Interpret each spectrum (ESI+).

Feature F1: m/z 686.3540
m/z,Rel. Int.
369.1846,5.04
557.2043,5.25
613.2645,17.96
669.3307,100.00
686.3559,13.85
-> Precursor loses NH3 to 669.3307. Tentative formulas, best first: C37H52NO11+ (95% of fragment height); C43H48N3O5+ (95% of fragment height). RT 2.7 min.

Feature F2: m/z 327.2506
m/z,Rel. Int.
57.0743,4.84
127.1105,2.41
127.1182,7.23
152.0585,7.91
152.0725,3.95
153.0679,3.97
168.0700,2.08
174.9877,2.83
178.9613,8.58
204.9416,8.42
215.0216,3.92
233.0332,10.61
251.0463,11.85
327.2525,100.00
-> Ion formula probably C19H35O4+. This scan alone may not settle the call. RT 3.0 min.

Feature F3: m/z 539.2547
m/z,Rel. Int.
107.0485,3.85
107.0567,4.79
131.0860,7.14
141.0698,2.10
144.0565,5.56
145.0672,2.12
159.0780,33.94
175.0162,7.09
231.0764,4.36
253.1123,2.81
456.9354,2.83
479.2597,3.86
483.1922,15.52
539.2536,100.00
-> Precursor loses C4H8 to 483.1922. Small ions: 141.0698 C11H9+, 131.0860 C10H11+. RT 3.0 min.

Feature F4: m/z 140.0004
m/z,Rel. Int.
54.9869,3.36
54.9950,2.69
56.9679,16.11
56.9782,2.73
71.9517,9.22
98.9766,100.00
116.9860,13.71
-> Reads as inorganic or metal-containing ion. RT 3.0 min.

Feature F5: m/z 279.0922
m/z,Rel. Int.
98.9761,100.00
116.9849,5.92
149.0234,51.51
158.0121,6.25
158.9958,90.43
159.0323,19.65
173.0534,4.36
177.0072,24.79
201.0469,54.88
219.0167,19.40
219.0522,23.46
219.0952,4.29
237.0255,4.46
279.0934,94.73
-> Reads as metal adduct ion. RT 3.0 min.

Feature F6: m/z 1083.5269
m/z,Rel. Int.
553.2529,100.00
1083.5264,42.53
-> Ion formula probably C66H76NaO12+. Another ion of the same compound would help confirm this. Much of the strong signal is not assigned to this ion. RT 3.1 min.

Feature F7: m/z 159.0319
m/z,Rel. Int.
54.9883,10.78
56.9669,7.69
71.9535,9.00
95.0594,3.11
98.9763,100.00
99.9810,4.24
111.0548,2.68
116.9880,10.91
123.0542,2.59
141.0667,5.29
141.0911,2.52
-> Reads as inorganic or metal-containing ion. RT 3.1 min.

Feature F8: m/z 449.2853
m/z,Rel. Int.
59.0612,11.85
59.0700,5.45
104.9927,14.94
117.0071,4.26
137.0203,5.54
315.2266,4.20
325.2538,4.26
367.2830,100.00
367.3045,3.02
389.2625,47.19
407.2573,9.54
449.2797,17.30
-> Precursor loses C2H4O2 to 389.2625. Small ions: 59.0612 C2H7N2+. Tentative formulas, best first: C21H41N2O8+ (77% of fragment height). RT 3.2 min.

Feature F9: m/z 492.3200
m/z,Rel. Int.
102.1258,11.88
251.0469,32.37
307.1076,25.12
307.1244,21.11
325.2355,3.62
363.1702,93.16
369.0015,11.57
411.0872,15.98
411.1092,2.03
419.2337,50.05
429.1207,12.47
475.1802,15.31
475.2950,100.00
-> Likely bis(2,4-ditert-butylphenyl) hydrogen phosphate, CC(C)(C)c1ccc(OP(=O)(O)Oc2ccc(C(C)(C)C)cc2C(C)(C)C)c(C(C)(C)C)c1 (C28H43O4P, [M+NH4]+). Class: Organic phosphoric acids and derivatives. RT 3.2 min.
Structure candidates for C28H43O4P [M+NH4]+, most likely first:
bis(2,4-ditert-butylphenyl) hydrogen phosphate, CC(C)(C)c1ccc(OP(=O)(O)Oc2ccc(C(C)(C)C)cc2C(C)(C)C)c(C(C)(C)C)c1: 0.71
none of these: 0.29
Peaks:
307.1076 C16H20O4P+
363.1702 C20H28O4P+
419.2337 C24H36O4P+ (C4H11N lost)
475.2950 C28H44O4P+ (NH3 lost)

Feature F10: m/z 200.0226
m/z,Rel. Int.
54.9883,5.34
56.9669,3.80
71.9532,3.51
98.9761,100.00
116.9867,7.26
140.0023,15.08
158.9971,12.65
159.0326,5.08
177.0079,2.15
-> Probably not a sample metabolite as such: calcium adduct ion, CaC6H10NO4+. RT 3.4 min.

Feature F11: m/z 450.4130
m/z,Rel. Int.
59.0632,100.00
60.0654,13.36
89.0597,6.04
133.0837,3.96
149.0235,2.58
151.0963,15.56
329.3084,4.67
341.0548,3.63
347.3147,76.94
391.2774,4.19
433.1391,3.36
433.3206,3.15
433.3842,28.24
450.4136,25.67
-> Precursor loses NH3 to 433.3842. Small ions: 89.0597 C4H9O2+. RT 3.8 min.

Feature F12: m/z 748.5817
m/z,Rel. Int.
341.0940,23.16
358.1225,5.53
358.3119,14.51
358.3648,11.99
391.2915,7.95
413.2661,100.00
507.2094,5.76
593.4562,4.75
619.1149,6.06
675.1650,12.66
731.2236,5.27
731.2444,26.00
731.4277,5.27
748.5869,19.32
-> Tentative formulas, best first: C41H83NO8P+ (55% of fragment height). RT 3.9 min.

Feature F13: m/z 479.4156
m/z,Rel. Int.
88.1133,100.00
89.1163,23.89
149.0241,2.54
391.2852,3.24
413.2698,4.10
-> Small ions: 88.1133 C5H14N+. Tentative formulas, best first: C29H55N2O3+ (59% of fragment height). RT 4.1 min.

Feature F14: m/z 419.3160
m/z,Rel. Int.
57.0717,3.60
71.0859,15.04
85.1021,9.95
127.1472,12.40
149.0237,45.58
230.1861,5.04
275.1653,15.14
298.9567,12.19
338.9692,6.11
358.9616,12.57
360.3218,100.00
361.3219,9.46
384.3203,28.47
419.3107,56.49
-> Small ions: 127.1472 C9H19+, 85.1021 C6H13+, 71.0859 C5H11+. RT 4.5 min.

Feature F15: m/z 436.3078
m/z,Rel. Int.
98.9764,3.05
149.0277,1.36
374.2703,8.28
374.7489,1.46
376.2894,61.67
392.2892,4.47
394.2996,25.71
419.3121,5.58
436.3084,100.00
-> Precursor loses C2H2O to 394.2996, C2H4O2 to 376.2894. Tentative formulas, best first: C22H46NO5S+ (77% of fragment height). RT 4.5 min.

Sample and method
Source: Homo sapiens
Study design: Human vitreous was collected during surgery from patients with different eye diseases and profiled for amino acids and lipids. The design compares diagnosis groups: epiretinal membrane, proliferative diabetic retinopathy and retinal detachment. No treatments were applied.
Method: positive mode
Clinical group: retinal detachment
Material: vitreous body
Title: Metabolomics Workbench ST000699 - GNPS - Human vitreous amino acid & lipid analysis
